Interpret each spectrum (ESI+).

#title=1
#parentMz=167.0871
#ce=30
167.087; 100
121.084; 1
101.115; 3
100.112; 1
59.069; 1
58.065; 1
No confident match or formula.

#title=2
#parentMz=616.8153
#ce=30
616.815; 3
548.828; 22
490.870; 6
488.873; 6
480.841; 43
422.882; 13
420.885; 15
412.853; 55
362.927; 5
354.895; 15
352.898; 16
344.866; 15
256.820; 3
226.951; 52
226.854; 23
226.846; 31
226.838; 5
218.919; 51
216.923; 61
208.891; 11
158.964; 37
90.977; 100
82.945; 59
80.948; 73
Reads as inorganic or metal-containing ion. Estimated probability 0.80.

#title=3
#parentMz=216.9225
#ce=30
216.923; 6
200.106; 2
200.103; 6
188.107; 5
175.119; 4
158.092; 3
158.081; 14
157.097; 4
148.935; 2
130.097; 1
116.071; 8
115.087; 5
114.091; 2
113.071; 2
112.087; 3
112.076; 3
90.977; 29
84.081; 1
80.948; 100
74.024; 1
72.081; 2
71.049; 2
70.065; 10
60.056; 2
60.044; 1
Reads as salt cluster ion (C2O2ClF3Na3+). Estimated probability 0.97.

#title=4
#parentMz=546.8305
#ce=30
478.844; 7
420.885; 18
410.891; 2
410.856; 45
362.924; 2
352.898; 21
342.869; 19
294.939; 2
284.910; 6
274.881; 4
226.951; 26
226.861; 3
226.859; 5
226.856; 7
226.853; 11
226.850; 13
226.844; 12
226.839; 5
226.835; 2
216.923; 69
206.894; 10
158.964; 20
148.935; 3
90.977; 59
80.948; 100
Reads as inorganic or metal-containing ion. Estimated probability 0.80.

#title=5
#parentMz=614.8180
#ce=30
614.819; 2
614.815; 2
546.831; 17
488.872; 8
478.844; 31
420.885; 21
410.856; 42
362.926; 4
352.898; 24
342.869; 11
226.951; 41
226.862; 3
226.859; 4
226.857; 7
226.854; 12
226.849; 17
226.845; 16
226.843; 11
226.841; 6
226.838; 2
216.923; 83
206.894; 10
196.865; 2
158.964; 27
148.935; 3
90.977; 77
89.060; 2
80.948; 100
Reads as inorganic or metal-containing ion. Estimated probability 0.80.

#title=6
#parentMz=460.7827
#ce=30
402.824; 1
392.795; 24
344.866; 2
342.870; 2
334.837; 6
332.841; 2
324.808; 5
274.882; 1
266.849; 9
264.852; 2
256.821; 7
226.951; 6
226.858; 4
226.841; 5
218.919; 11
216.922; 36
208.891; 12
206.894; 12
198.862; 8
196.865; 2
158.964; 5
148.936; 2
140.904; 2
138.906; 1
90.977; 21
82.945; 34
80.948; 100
Reads as inorganic or metal-containing ion. Estimated probability 0.80.

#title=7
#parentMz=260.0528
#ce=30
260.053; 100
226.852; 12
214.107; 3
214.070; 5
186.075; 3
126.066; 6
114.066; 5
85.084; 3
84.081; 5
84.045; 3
Fragments with one fitting formula: 126.066 C5H8N3O+, 114.066 C4H8N3O+, 84.045 C4H6NO+.

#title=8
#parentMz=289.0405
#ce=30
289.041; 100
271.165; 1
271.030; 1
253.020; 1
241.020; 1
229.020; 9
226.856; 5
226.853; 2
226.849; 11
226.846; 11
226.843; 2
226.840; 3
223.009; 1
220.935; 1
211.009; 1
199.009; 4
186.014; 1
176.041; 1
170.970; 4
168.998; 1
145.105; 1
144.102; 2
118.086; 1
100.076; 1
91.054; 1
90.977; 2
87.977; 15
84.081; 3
Precursor loses C2H4O2 to 229.020. Fragments with one fitting formula: 84.081 C5H10N+.

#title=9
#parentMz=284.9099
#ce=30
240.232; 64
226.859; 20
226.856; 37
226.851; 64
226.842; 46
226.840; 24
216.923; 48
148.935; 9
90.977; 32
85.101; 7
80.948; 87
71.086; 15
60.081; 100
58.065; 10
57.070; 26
Reads as inorganic or metal-containing ion. Estimated probability 0.65.

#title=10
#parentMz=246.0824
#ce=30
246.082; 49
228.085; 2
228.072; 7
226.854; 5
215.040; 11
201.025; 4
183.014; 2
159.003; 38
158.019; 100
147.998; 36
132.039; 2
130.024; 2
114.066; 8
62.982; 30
Precursor loses CH5N to 215.040. Fragments with one fitting formula: 114.066 C4H8N3O+.

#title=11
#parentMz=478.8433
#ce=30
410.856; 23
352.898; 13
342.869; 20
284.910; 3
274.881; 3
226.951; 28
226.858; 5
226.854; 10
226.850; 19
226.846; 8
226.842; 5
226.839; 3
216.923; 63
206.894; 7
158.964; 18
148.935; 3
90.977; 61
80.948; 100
Reads as inorganic or metal-containing ion. Estimated probability 0.80.

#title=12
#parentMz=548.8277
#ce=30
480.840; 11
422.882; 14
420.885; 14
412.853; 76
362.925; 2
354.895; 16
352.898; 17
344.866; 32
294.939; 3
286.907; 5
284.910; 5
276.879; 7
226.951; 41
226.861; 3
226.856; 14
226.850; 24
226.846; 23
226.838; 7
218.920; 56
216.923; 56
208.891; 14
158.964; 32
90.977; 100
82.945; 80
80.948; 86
Reads as inorganic or metal-containing ion. Estimated probability 0.80.

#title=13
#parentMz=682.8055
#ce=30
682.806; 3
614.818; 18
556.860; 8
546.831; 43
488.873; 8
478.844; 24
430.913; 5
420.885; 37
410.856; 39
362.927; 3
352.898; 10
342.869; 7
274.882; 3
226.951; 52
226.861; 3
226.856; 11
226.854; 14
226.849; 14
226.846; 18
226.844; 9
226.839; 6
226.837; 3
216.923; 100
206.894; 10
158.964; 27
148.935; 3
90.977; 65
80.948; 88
Reads as inorganic or metal-containing ion. Estimated probability 0.80.

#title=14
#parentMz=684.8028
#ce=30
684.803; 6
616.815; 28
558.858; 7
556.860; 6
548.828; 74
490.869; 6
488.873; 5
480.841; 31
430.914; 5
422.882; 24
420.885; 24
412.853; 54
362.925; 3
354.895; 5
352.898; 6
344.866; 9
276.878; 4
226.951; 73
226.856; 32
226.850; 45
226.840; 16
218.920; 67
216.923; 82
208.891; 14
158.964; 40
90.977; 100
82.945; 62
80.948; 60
Reads as inorganic or metal-containing ion. Estimated probability 0.80.

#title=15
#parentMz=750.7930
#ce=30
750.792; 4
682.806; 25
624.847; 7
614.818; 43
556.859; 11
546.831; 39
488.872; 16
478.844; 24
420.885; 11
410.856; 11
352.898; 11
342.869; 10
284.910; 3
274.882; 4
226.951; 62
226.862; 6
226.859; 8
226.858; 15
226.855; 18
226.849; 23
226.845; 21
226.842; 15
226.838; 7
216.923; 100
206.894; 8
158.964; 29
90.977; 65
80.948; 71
Reads as salt cluster ion (C9H9O18Cl2Na12+). Estimated probability 0.92.
